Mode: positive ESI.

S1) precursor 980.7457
Vs [>60%]: 81.0705 [C6H9+]	95.0861 [C7H11+]	629.4903 [C41H66NaO3+] | S [25-60%]: 69.0706 [C5H9+]	79.0549 [C6H7+]	83.0862 [C6H11+]	88.1127 [C5H14N+]	93.0705 [C7H9+]	107.0859 [C8H11+]	109.1016 [C8H13+]	121.1014 [C9H13+]	313.2734 [C19H37O3+]	707.4766	945.7047
Tentative composition C58H103NNaO9+. Another ion of the same compound would help confirm this. Eluted at 11.3 min.

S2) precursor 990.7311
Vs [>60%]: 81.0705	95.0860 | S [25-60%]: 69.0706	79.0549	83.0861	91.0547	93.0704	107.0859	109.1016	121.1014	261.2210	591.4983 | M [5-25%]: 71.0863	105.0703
Fragments with one fitting formula: 121.1014 C9H13+, 109.1016 C8H13+, 107.0859 C8H11+, 105.0703 C8H9+, 95.0860 C7H11+, 93.0704 C7H9+, 91.0547 C7H7+, 83.0861 C6H11+, 81.0705 C6H9+, 79.0549 C6H7+, 71.0863 C5H11+, 69.0706 C5H9+. Commonly read as 91.0547 (benzyl or tropylium), though other structures fit. Formula: undetermined. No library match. Eluted at 11.3 min.

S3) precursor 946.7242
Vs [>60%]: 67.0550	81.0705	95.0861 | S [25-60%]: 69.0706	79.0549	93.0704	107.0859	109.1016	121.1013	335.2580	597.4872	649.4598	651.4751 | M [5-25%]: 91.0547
Fragments with one fitting formula: 121.1013 C9H13+, 109.1016 C8H13+, 107.0859 C8H11+, 95.0861 C7H11+, 93.0704 C7H9+, 91.0547 C7H7+, 81.0705 C6H9+, 79.0549 C6H7+, 69.0706 C5H9+, 67.0550 C5H7+. Commonly read as 91.0547 (benzyl or tropylium), though other structures fit. Formula: undetermined. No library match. Eluted at 11.3 min.

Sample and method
Source: Homo sapiens
Material: plasma
Extract: chloroform/methanol (2:1)
Dataset: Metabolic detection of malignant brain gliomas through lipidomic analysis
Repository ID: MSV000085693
